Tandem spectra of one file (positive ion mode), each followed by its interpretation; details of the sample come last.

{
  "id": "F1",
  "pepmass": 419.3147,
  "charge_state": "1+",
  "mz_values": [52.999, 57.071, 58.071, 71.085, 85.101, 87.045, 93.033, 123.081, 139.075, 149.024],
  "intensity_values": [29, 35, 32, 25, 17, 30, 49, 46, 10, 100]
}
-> Tentatively Diisononyl phthalate, CC(C)CCCCCCOC(=O)c1ccccc1C(=O)OCCCCCCC(C)C or a related isomer (C26H42O4, [M+H]+). Likely class: Benzene and substituted derivatives. Eluted at 665 s.
Peaks:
  71.085 = C5H11+
  85.101 = C6H13+
  87.045 = C4H7O2+
  93.033 = C6H5O+
  123.081 = C8H11O+
  139.075 = C8H11O2+
  149.024 = C8H5O3+
Possible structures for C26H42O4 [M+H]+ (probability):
  Diisononyl phthalate, CC(C)CCCCCCOC(=O)c1ccccc1C(=O)OCCCCCCC(C)C: 0.15
  Octyl decyl phthalate, CCCCCCCCCCOC(=O)c1ccccc1C(=O)OCCCCCCCC: 0.06
  Dinonyl phthalate, CCCCCCCCCOC(=O)c1ccccc1C(=O)OCCCCCCCCC: 0.05
  2-(16-methylheptadecoxycarbonyl)benzoic acid, CC(C)CCCCCCCCCCCCCCCOC(=O)c1ccccc1C(=O)O: 0.04
  bis(4,5-dimethylheptyl) benzene-1,2-dicarboxylate, CCC(C)C(C)CCCOC(=O)c1ccccc1C(=O)OCCCC(C)C(C)CC: 0.04
  not listed: 0.66

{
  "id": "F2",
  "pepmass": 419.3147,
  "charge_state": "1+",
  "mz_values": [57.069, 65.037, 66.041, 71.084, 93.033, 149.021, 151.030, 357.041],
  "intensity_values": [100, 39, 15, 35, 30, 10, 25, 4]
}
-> Composition C26H43O4+; not identified further. A better scan would help confirm this. Eluted at 665 s.

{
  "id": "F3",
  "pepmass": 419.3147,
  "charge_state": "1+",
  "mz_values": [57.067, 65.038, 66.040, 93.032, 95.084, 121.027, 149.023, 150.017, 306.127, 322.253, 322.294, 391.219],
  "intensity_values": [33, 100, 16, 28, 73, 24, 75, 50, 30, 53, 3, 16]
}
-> C26H43O4+; most likely C26H42O4 as [M+H]+. No structure assigned. Much of the strong signal is not assigned to this ion. Eluted at 666 s.

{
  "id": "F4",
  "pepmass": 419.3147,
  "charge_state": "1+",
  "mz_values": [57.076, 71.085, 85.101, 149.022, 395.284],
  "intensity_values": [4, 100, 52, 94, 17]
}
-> C26H43O4+; most likely C26H42O4 as [M+H]+. No structure assigned. Likely class: Benzene and substituted derivatives. A better scan would help confirm this. Eluted at 667 s.
Peaks:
  71.085 = C5H11+
  85.101 = C6H13+
Possible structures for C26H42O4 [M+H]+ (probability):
  Diisononyl phthalate, CC(C)CCCCCCOC(=O)c1ccccc1C(=O)OCCCCCCC(C)C: 0.27
  Maxacalcitol, C=C1C(=CC=C2CCCC3(C)C2CCC3C(C)OCCC(C)(C)O)CC(O)CC1O: 0.21
  Bis(3,5,5-trimethylhexyl) phthalate, CC(CCOC(=O)c1ccccc1C(=O)OCCC(C)CC(C)(C)C)CC(C)(C)C: 0.08
  Dinonyl phthalate, CCCCCCCCCOC(=O)c1ccccc1C(=O)OCCCCCCCCC: 0.06
  CC(C)CCCCCCCOC(=O)c1ccccc1C(=O)OCCCCCC(C)C: 0.03
  not listed: 0.35

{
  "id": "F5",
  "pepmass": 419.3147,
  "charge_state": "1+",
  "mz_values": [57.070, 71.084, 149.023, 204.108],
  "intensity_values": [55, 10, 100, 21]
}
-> C26H43O4+; most likely C26H42O4 as [M+H]+. No structure assigned. Likely class: Benzene and substituted derivatives. Eluted at 667 s.
Peaks:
  57.070 = C4H9+
  149.023 = C8H5O3+
Possible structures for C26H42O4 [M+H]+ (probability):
  Diisononyl phthalate, CC(C)CCCCCCOC(=O)c1ccccc1C(=O)OCCCCCCC(C)C: 0.26
  2-(16-methylheptadecoxycarbonyl)benzoic acid, CC(C)CCCCCCCCCCCCCCCOC(=O)c1ccccc1C(=O)O: 0.09
  Octyl decyl phthalate, CCCCCCCCCCOC(=O)c1ccccc1C(=O)OCCCCCCCC: 0.08
  CC(C)CCCCCCCCOC(=O)c1ccccc1C(=O)OCCCCC(C)C: 0.07
  Dinonyl phthalate, CCCCCCCCCOC(=O)c1ccccc1C(=O)OCCCCCCCCC: 0.07
  not listed: 0.43

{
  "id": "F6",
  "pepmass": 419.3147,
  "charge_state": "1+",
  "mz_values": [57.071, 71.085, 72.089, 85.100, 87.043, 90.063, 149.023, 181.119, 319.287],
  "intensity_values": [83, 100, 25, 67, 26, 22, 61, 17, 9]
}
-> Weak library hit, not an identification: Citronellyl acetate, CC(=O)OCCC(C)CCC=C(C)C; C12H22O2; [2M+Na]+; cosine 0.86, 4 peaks. Candidate ion formulas, none certain: C26H43O4+ 0.81. If right, neutral C26H42O4, [M+H]+. Assuming C26H43O4+: main product ions: 149.023 C8H5O3+, 87.043 C4H7O2+, 85.100 C6H13+, 71.085 C5H11+, 57.071 C4H9+. Eluted at 668 s.

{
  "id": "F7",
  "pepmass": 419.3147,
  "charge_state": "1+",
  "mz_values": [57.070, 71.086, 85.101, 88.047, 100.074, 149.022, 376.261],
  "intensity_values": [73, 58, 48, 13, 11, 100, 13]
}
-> Small ions: 85.101 C6H13+, 71.086 C5H11+, 57.070 C4H9+. Eluted at 669 s.

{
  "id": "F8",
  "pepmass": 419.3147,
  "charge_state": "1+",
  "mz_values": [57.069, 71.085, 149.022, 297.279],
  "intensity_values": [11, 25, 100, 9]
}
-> C26H43O4+; most likely C26H42O4 as [M+H]+. No structure assigned. Much of the strong signal is not assigned to this ion. Eluted at 670 s.

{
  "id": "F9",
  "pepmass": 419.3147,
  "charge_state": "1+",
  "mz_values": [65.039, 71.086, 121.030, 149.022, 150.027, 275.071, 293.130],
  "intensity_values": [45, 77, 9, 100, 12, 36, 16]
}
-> Composition C26H43O4+; not identified further. A better scan would help confirm this. Eluted at 670 s.

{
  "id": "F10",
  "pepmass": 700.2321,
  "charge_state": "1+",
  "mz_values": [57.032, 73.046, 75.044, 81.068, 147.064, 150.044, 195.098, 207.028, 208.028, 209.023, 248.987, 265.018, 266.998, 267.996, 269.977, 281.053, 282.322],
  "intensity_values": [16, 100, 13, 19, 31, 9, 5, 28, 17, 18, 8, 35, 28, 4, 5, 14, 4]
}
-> Likely siloxane background ion. Eluted at 671 s.

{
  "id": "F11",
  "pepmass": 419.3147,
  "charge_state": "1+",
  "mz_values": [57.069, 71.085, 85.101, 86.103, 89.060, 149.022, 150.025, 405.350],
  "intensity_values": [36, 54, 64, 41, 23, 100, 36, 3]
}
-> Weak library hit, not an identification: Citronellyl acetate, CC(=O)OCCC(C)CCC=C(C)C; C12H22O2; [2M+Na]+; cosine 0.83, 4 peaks. Small ions: 89.060 C4H9O2+, 85.101 C6H13+, 71.085 C5H11+, 57.069 C4H9+. Eluted at 673 s.

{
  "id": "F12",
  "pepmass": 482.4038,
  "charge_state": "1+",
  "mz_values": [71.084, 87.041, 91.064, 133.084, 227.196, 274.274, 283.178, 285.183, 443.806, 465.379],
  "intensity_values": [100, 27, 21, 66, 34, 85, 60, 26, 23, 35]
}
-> Best ion formula, uncertain: C25H56NO7+. A better scan would help confirm this. Much of the strong signal is not assigned to this ion. Eluted at 673 s.

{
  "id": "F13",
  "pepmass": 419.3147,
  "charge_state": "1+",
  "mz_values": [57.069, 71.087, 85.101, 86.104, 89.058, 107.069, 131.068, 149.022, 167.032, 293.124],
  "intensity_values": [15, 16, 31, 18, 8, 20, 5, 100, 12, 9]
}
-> Composition C26H43O4+; not identified further. A better scan would help confirm this. Eluted at 674 s.

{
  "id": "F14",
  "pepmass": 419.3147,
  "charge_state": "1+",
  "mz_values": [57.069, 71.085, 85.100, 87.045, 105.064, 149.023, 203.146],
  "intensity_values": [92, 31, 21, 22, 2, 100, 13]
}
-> Small ions: 87.045 C4H7O2+, 57.069 C4H9+. Eluted at 674 s.

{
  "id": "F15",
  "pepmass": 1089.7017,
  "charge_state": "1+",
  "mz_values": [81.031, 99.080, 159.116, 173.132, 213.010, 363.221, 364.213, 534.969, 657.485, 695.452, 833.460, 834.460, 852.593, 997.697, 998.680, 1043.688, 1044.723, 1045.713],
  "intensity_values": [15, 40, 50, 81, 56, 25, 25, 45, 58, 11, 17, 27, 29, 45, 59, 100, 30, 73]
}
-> Neutral losses: CO2 to 1045.713. Small ions: 173.132 C13H17+, 159.116 C12H15+. Eluted at 676 s.

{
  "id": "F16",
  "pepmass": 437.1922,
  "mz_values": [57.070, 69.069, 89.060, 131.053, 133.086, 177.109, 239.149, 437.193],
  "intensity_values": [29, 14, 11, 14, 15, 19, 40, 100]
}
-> Best ion formula, uncertain: C24H30NaO6+. A better scan would help confirm this. Eluted at 676 s.
Peaks:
  57.070 = C4H9+
  69.069 = C5H9+
  239.149 = C10H23O6+
  437.193 = C24H30NaO6+ precursor

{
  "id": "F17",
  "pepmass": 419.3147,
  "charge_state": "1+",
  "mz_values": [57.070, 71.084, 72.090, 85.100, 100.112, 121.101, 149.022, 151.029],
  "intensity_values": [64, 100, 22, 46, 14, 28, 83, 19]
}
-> Composition C26H43O4+; not identified further. A better scan would help confirm this. Eluted at 676 s.

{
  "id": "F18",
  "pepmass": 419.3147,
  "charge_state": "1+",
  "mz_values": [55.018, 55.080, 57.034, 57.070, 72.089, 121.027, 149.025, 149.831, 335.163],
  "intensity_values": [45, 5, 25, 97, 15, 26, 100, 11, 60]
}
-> C26H43O4+; most likely C26H42O4 as [M+H]+. No structure assigned. Eluted at 677 s.

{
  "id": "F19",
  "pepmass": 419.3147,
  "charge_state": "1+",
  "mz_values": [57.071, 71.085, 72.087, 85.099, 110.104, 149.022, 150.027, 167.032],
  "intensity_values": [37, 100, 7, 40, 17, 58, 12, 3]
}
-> C26H43O4+; most likely C26H42O4 as [M+H]+. No structure assigned. Likely class: Benzene and substituted derivatives. A better scan would help confirm this. Eluted at 678 s.
Peaks:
  57.071 = C4H9+
  71.085 = C5H11+

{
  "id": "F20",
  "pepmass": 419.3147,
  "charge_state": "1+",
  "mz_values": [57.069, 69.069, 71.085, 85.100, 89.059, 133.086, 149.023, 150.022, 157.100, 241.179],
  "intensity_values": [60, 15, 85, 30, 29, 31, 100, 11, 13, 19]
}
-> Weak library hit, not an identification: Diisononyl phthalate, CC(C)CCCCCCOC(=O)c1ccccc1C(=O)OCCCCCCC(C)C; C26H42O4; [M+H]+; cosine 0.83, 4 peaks. Small ions: 89.059 C4H9O2+, 71.085 C5H11+, 69.069 C5H9+, 57.069 C4H9+. Eluted at 679 s.

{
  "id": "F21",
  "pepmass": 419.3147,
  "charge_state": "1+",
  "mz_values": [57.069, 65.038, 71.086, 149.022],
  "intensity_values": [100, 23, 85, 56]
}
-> [M+H]+ of C26H42O4; probably Diisononyl phthalate, CC(C)CCCCCCOC(=O)c1ccccc1C(=O)OCCCCCCC(C)C or a near isomer. Likely class: Benzene and substituted derivatives. Eluted at 679 s.
Peaks:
  57.069 = C4H9+
  65.038 = C5H5+
  71.086 = C5H11+
  149.022 = C8H5O3+
Possible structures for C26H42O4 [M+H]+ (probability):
  Diisononyl phthalate, CC(C)CCCCCCOC(=O)c1ccccc1C(=O)OCCCCCCC(C)C: 0.16
  Bis(3,5,5-trimethylhexyl) phthalate, CC(CCOC(=O)c1ccccc1C(=O)OCCC(C)CC(C)(C)C)CC(C)(C)C: 0.16
  CC(C)CCCCCCCOC(=O)c1ccccc1C(=O)OCCCCCC(C)C: 0.08
  Dinonyl phthalate, CCCCCCCCCOC(=O)c1ccccc1C(=O)OCCCCCCCCC: 0.05
  Octyl decyl phthalate, CCCCCCCCCCOC(=O)c1ccccc1C(=O)OCCCCCCCC: 0.05
  not listed: 0.50

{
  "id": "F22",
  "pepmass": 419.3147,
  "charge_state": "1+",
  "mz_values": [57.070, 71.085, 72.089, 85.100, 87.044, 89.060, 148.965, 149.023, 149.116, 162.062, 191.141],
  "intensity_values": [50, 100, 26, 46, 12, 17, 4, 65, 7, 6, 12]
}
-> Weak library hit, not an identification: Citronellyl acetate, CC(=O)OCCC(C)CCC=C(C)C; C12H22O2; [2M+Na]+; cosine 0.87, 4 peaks. Candidate ion formulas, none certain: C26H43O4+ 0.85. If right, neutral C26H42O4, [M+H]+. Assuming C26H43O4+: assigned ions: 149.116 C7H17O3+, 149.023 C8H5O3+, 87.044 C4H7O2+, 85.100 C6H13+, 71.085 C5H11+, 57.070 C4H9+. Eluted at 680 s.

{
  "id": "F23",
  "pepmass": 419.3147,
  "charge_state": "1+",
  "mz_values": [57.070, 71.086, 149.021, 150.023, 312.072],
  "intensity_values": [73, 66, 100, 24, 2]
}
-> Composition C26H43O4+; not identified further. Likely class: Benzene and substituted derivatives. Eluted at 680 s.
Peaks:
  57.070 = C4H9+
  71.086 = C5H11+
Possible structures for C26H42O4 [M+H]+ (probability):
  Diisononyl phthalate, CC(C)CCCCCCOC(=O)c1ccccc1C(=O)OCCCCCCC(C)C: 0.26
  CC(C)CCCCCCCCOC(=O)c1ccccc1C(=O)OCCCCC(C)C: 0.07
  Octyl decyl phthalate, CCCCCCCCCCOC(=O)c1ccccc1C(=O)OCCCCCCCC: 0.06
  Dinonyl phthalate, CCCCCCCCCOC(=O)c1ccccc1C(=O)OCCCCCCCCC: 0.05
  CC(C)CCCCCCCOC(=O)c1ccccc1C(=O)OCCCCCC(C)C: 0.04
  not listed: 0.52

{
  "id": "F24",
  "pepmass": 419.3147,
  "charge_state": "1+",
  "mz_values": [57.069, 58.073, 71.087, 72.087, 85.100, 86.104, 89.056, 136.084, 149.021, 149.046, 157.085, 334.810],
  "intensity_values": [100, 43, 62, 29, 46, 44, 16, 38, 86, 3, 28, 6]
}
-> Composition C26H43O4+; not identified further. A better scan would help confirm this. Much of the strong signal is not assigned to this ion. Eluted at 681 s.

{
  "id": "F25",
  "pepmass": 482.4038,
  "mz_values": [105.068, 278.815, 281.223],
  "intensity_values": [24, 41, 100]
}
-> Best ion formula, uncertain: C25H56NO7+. A better scan would help confirm this. Much of the strong signal is not assigned to this ion. Eluted at 682 s.

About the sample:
Organism or sample type: Tunicata
Instrument: 6545 Q-TOF LC/MS
Preparation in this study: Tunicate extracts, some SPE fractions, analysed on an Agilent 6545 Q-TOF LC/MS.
Material: tunicate
Method: Agilent 6545 Q-TOF LC/MS
Study: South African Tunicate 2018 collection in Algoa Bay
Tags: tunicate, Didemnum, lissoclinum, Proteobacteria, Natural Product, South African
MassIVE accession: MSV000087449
